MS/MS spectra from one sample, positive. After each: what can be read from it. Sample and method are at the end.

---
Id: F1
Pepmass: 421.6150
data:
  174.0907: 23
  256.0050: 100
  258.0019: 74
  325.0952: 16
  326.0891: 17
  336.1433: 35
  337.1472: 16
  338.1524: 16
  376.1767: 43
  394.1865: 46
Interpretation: No confident formula. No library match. It comes off at 4.6 min.

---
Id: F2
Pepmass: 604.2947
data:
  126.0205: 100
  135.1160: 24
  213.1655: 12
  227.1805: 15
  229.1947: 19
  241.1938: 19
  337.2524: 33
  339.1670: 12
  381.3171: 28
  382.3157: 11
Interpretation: Small ions: 135.1160 C10H15+. No confident formula. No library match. It comes off at 4.8 min.

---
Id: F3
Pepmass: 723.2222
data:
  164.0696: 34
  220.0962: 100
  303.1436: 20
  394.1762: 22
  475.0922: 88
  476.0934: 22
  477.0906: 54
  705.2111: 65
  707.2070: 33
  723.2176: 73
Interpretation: Neutral losses: H2O to 705.2111. No confident formula. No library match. It comes off at 5.2 min.

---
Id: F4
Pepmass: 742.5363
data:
  133.0994: 9
  164.0025: 10
  184.0716: 100
  313.2737: 20  # C19H37O3+
  314.2739: 10
  575.5103: 11
  599.5026: 22  # C39H67O4+
  600.4688: 9
  601.5214: 62  # C39H69O4+
  602.5285: 25  # C35H73NO4P+
Interpretation: The ion is C41H77NO8P+. It comes off at 7.3 min.

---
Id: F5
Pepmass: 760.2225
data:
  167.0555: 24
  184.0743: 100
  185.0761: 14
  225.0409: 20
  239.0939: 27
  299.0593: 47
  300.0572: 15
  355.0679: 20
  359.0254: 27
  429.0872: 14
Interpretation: Likely siloxane background ion. It comes off at 11.1 min.

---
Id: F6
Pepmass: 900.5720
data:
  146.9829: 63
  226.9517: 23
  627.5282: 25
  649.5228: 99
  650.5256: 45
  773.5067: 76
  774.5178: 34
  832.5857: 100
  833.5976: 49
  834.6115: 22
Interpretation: Tentative composition C49H84NNaO10P+. This ion alone may not settle the call. It comes off at 11.8 min.

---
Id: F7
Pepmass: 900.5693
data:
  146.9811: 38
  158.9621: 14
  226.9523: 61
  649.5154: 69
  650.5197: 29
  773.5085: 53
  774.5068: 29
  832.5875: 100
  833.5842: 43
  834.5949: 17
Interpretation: Tentative composition C49H84NNaO10P+. This ion alone may not settle the call. It comes off at 12.2 min.

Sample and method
Source given for the study: animalia
Mass spectrometer: maXis
Preparation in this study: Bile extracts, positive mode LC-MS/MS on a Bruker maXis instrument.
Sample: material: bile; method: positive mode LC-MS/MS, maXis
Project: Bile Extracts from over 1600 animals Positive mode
